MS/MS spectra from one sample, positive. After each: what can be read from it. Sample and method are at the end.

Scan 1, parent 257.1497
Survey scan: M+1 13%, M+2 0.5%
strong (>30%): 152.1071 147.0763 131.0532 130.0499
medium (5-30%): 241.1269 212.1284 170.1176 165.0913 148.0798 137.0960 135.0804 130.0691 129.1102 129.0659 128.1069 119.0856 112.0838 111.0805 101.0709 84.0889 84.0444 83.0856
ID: Ion C12H21N2O4+, likely [M+H]+ of C12H20N2O4; structure open. Likely class: Carboxylic acids and derivatives. Retention time: 381 s. Collision energy 35.
Possible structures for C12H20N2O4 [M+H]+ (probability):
- 0.12 5-amino-2-(hept-2-enoylamino)-5-oxopentanoic acid, CCCCC=CC(=O)NC(CCC(N)=O)C(=O)O (in silico)
- 0.08 N(2)-[(2E)-3-methylhex-2-enoyl]-glutamine, CCCC(C)=CC(=O)NC(CCC(N)=O)C(=O)O
- 0.80 something else
Assigned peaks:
- 83.0856: C6H11+ (loss of C6H10N2O4)
- 84.0444: C4H6NO+ (loss of C8H15NO3)
- 101.0709: C4H9N2O+ (loss of C8H12O3)
- 111.0805: C7H11O+ (loss of C5H10N2O3)
- 119.0856: C9H11+ (loss of C3H10N2O4)
- 128.1069: C7H14NO+ (loss of C5H7NO3)
- 129.0659: C5H9N2O2+ (loss of C7H12O2)
- 130.0499: C5H8NO3+ (loss of C7H13NO)
- 135.0804: C9H11O+ (loss of C3H10N2O3)
- 137.0960: C9H13O+ (loss of C3H8N2O3)
- 147.0763: C5H11N2O3+ (loss of C7H10O)
- 152.1071: C9H14NO+ (loss of C3H7NO3)
- 165.0913: C10H13O2+ (loss of C2H8N2O2)
- 170.1176: C9H16NO2+ (loss of C3H5NO2)
- 212.1284: C11H18NO3+ (loss of CH3NO)

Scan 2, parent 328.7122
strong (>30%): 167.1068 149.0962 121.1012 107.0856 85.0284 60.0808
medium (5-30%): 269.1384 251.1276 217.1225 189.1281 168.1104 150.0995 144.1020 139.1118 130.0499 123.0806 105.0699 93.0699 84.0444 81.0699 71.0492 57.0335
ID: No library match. Formula: undetermined. Low-mass fragments fit 123.0806 C8H11O+, 121.1012 C9H13+, 107.0856 C8H11+, 105.0699 C8H9+, 93.0699 C7H9+, 85.0284 C4H5O2+, 84.0444 C4H6NO+, 81.0699 C6H9+, 71.0492 C4H7O+, 60.0808 C3H10N+, 57.0335 C3H5O+. Possible markers: 85.0284 (the acylcarnitine marker). Retention time: 381 s. Collision energy 35.

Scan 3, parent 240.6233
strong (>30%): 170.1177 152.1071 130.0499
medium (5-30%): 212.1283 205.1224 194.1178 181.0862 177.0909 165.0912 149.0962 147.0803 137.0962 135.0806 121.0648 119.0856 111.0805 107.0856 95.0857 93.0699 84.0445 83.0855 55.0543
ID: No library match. Formula: undetermined. Retention time: 381 s. Collision energy 35.

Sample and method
MS platform: Thermo Orbitrap Exploris 480
Run type: pooled QC
Run details: chromatography: Reversed phase; ACQUITY UPLC HSS C18 (100 x 2.1mm,1.8um); material: Urine
Dataset: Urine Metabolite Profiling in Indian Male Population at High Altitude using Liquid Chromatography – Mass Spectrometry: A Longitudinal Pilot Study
